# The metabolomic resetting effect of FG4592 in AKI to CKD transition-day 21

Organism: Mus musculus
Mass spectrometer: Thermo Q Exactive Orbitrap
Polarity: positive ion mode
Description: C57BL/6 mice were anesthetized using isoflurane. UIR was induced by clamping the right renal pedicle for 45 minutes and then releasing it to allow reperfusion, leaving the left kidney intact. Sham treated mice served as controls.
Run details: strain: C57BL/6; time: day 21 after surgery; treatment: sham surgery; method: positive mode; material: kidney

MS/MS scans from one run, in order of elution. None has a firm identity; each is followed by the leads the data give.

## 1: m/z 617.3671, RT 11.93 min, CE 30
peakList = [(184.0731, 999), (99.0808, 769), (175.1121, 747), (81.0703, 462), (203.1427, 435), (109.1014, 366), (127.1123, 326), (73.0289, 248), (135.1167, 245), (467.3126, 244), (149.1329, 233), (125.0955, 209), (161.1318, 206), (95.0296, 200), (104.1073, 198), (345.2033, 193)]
Fragments with one fitting formula: 149.1329 C11H17+, 135.1167 C10H15+, 127.1123 C8H15O+, 109.1014 C8H13+, 104.1073 C5H14NO+, 99.0808 C6H11O+, 81.0703 C6H9+, 73.0289 C3H5O2+.

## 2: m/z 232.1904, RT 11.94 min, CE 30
peakList = [(83.0860, 999, "C6H11+"), (69.0705, 869, "C5H9+"), (81.0704, 381, "C6H9+"), (95.0859, 379, "C7H11+"), (55.0550, 357, "C4H7+"), (57.0707, 349, "C4H9+"), (72.0450, 345, "C3H6NO+"), (100.0760, 282, "C5H10NO+"), (174.1277, 277), (93.0703, 254, "C7H9+"), (97.0652, 244, "C6H9O+"), (86.0604, 237, "C4H8NO+"), (107.0858, 234, "C8H11+"), (111.0809, 229, "C7H11O+"), (97.1016, 209, "C7H13+"), (67.0549, 194, "C5H7+"), (114.0917, 181, "C6H12NO+"), (128.1070, 179, "C7H14NO+"), (149.1326, 168, "C11H17+ (CH9NO3 lost)"), (109.1013, 161, "C8H13+"), (71.0863, 154, "C5H11+"), (72.0814, 131, "C4H10N+")]
C12H26NO3+; most likely C12H25NO3 as [M+H]+. No structure assigned. Confidence 0.81.

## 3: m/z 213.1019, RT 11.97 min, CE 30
peakList = [(213.1021, 999, "C13H13N2O+ (precursor)"), (136.0631, 106, "C7H8N2O+•"), (149.9405, 39), (92.0498, 32, "C6H6N+"), (95.0858, 20), (131.9298, 20), (185.1072, 19, "C12H13N2+ (CO lost)"), (135.0553, 14, "C7H7N2O+ (C6H6 lost)"), (168.0804, 11, "C12H10N+ (CH3NO lost)"), (81.0703, 11, "C6H9+"), (107.0605, 10, "C6H7N2+"), (161.1326, 9), (93.0576, 8), (113.0963, 8), (184.0991, 7), (179.1430, 7), (109.1013, 6), (183.0918, 6, "C12H11N2+ (CH2O lost)"), (108.0684, 5), (69.0706, 5, "C5H9+")]
Tentatively N-(4-anilinophenyl)formamide, O=CNc1ccc(Nc2ccccc2)cc1 (C13H12N2O, [M+H]+). Likely class: Benzene and substituted derivatives. Confidence 0.69.
Possible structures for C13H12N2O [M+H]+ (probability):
- N-(4-anilinophenyl)formamide, O=CNc1ccc(Nc2ccccc2)cc1 (69%)
- something else (31%)

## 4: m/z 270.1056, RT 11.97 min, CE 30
peakList = [(270.1057, 999, "C15H16N3S+ (precursor)"), (255.0822, 117, "C14H13N3S+•"), (184.0994, 67, "C12H12N2+•"), (185.1066, 33), (240.0716, 20, "C14H12N2S+•"), (178.0558, 19, "C9H10N2S+•"), (225.0842, 12), (256.0842, 11), (241.0756, 9), (149.0292, 8), (186.1108, 7), (194.1152, 7), (227.0636, 7, "C13H11N2S+ (C2H5N lost)"), (203.1027, 7), (81.0190, 5)]
Tentative composition C15H16N3S+. Confidence 0.72.

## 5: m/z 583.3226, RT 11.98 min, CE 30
peakList = [(155.0104, 999, "C3H8O5P+"), (341.3047, 415, "C21H41O3+"), (98.9847, 153, "H4O4P+"), (57.0707, 143, "C4H9+"), (71.0862, 135, "C5H11+"), (85.1017, 124, "C6H13+"), (81.0705, 99, "C6H9+"), (97.1015, 96, "C7H13+"), (109.1015, 95, "C8H13+"), (95.0859, 81, "C7H11+"), (83.0860, 70, "C6H11+"), (123.1170, 66, "C9H15+"), (109.0288, 62, "C6H5O2+")]
Likely the lipid LPI 18:0 (C27H53O12P, [M+H-H2O]+). Confidence 0.81.

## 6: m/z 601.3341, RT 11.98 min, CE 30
peakList = [(341.3049, 999, "C21H41O3+"), (155.0102, 314, "C3H8O5P+"), (342.3087, 154), (71.0862, 134, "C5H11+"), (57.0707, 100, "C4H9+"), (184.0734, 99), (95.0859, 95, "C7H11+"), (85.1018, 76, "C6H13+"), (97.1014, 63, "C7H13+"), (109.1015, 58, "C8H13+"), (81.0704, 50, "C6H9+"), (98.9845, 46, "H4O4P+"), (83.0861, 43, "C6H11+")]
Likely the lipid LPI 18:0 (C27H53O12P, [M+H]+). Confidence 0.72.

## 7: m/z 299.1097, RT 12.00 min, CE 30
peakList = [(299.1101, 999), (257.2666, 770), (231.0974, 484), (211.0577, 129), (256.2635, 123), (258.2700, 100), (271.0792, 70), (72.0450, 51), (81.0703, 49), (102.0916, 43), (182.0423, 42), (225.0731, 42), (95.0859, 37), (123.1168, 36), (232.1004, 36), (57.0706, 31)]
The ion is C12H20NaO7+.

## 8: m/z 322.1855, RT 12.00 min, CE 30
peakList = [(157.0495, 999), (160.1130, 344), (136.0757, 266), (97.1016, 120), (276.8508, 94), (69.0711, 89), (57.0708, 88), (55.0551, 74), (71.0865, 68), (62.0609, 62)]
Fragments with one fitting formula: 160.1130 C11H14N+, 136.0757 C8H10NO+, 97.1016 C7H13+.

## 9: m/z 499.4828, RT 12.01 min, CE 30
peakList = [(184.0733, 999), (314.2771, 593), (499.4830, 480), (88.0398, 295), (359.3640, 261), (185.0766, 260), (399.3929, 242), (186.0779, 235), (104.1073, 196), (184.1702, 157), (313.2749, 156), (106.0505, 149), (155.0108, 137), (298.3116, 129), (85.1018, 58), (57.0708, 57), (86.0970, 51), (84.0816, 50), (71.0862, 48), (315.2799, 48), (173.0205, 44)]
Fragments with one fitting formula: 106.0505 C3H8NO3+, 104.1073 C5H14NO+, 88.0398 C3H6NO2+, 86.0970 C5H12N+, 85.1018 C6H13+.

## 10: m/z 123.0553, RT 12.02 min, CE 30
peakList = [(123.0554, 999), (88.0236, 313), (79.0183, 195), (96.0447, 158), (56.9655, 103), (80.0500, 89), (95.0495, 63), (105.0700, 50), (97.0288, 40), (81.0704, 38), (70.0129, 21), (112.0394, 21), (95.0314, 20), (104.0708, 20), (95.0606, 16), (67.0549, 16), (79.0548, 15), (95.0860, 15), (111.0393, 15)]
The ion is C6H7N2O+.

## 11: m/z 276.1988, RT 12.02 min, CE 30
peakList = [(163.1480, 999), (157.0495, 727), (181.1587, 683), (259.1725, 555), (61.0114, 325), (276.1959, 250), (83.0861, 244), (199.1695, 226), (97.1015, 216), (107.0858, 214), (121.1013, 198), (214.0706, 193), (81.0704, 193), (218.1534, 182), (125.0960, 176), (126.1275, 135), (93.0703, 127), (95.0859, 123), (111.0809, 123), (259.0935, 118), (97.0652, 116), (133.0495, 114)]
Neutral losses: NH3 to 259.1725. Fragments with one fitting formula: 126.1275 C8H16N+, 97.1015 C7H13+, 83.0861 C6H11+.

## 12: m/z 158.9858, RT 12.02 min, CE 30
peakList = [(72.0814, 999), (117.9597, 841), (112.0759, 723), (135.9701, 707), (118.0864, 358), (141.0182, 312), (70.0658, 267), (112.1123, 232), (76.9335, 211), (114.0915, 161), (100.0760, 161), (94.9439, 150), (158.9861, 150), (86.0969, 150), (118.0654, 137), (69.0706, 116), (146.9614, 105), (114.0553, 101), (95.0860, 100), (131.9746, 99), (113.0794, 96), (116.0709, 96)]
Unassigned.

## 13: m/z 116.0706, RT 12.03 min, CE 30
peakList = [(70.0657, 999, "C4H8N+ (CH2O2 lost)"), (116.0708, 333, "C5H10NO2+ (precursor)"), (72.0450, 51, "C3H6NO+ (C2H4O lost)")]
[M+H]+ of C5H9NO2; probably Proline, O=C(O)C1CCCN1 or a near isomer. Likely class: Carboxylic acids and derivatives. Confidence 0.79.
Possible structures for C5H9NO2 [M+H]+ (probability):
- Proline, O=C(O)C1CCCN1 (40%)
- something else (60%)

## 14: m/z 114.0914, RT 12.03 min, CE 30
peakList = [(114.0915, 999, "C6H12NO+ (precursor)"), (71.0296, 127), (70.0294, 110, "C3H4NO+ (C3H8 lost)"), (68.0501, 109, "C4H6N+ (C2H6O lost)"), (69.0705, 73, "C5H9+ (CH3NO lost)"), (91.0577, 66), (80.0349, 64), (96.0083, 63), (74.0606, 57, "C3H8NO+ (C3H4 lost)"), (86.0605, 56, "C4H8NO+ (C2H4 lost)"), (87.0445, 50), (79.0547, 43, "C6H7+ (H2O + NH3 lost)"), (70.0657, 40, "C4H8N+ (C2H4O lost)"), (96.0811, 38, "C6H10N+ (H2O lost)"), (72.0814, 36, "C4H10N+ (C2H2O lost)"), (74.0970, 31), (72.0449, 29, "C3H6NO+ (C3H6 lost)"), (59.0499, 27, "C3H7O+ (C3H5N lost)"), (86.0717, 25), (96.0448, 24), (73.0654, 19, "C4H9O+ (C2H3N lost)"), (55.0550, 19, "C4H7+ (C2H5NO lost)")]
C6H12NO+; most likely C6H11NO as [M+H]+. No structure assigned. Confidence 0.75. The spectrum may be mixed.
Possible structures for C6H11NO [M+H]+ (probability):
- Caprolactam, OC1=NCCCCC1 (15%)
- 2-hydroxyhexanenitrile, CCCCC(O)C#N (6%)
- something else (79%)

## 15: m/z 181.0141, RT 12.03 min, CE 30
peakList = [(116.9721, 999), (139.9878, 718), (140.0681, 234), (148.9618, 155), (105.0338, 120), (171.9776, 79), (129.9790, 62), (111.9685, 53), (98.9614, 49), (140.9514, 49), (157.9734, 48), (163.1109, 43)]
Reads as inorganic or metal-containing ion. Confidence 0.80.

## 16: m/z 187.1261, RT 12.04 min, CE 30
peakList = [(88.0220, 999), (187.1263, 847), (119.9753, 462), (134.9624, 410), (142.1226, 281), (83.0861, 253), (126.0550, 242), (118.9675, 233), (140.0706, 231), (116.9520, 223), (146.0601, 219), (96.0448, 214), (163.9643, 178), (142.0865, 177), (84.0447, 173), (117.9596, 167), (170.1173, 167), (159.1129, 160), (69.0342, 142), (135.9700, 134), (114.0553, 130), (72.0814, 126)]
Tentative composition C9H19N2S+. This spectrum alone may not be enough to confirm it. Much of the strong signal is not assigned to this ion. The spectrum may be mixed.

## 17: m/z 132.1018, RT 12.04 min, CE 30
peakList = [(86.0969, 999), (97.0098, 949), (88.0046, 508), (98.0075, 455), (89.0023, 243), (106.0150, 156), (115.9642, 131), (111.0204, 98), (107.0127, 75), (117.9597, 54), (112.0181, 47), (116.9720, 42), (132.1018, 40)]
[M+H]+ of C6H13NO2; a weak lead is Leucine, CC(C)CC(N)C(=O)O or something close to it. Much of the strong signal is not assigned to this ion. The spectrum may be mixed.

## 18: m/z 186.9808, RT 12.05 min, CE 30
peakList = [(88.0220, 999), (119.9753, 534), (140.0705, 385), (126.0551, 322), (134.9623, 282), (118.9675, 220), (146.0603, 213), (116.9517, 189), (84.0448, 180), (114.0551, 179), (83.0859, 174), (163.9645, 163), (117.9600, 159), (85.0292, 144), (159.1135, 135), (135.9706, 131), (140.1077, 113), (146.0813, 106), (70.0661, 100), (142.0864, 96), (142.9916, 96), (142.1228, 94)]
Unknown. The spectrum may be mixed.

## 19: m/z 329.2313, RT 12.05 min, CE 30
peakList = [(137.0962, 999, "C9H13O+"), (99.0807, 953, "C6H11O+"), (121.1015, 783, "C9H13+"), (257.1891, 466), (71.0863, 455, "C5H11+"), (282.8835, 451), (81.0702, 451, "C6H9+"), (113.0965, 432, "C7H13O+"), (293.2105, 415, "C18H29O3+ (2 H2O lost)"), (109.1015, 392, "C8H13+"), (119.0860, 392, "C9H11+"), (135.1170, 389, "C10H15+"), (312.2885, 386), (165.1262, 362), (289.1404, 360), (95.0856, 359, "C7H11+"), (67.0549, 342, "C5H7+"), (93.0703, 338, "C7H9+"), (159.1179, 328, "C12H15+"), (163.1120, 326, "C11H15O+"), (275.1995, 317), (85.1015, 316, "C6H13+")]
A weak lead: FA 18:2;O3, C18H32O5, [M+H]+. Confidence 0.52.

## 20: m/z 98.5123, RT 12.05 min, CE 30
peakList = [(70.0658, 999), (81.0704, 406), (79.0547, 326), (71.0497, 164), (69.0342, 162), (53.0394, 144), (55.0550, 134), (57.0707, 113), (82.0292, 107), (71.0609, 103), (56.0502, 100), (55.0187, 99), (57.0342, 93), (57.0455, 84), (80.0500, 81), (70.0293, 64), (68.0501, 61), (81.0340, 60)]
Unknown.

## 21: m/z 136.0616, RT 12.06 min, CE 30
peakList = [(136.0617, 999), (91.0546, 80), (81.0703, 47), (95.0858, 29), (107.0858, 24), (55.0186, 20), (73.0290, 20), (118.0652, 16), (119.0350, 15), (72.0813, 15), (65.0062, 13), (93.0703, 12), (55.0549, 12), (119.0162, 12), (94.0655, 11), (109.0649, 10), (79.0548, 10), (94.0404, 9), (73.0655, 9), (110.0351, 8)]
Tentative composition C5H6N5+.

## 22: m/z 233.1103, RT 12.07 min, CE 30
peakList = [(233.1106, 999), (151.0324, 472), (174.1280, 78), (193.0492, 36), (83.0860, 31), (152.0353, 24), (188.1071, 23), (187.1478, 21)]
Fragments with one fitting formula: 174.1280 C12H16N+.
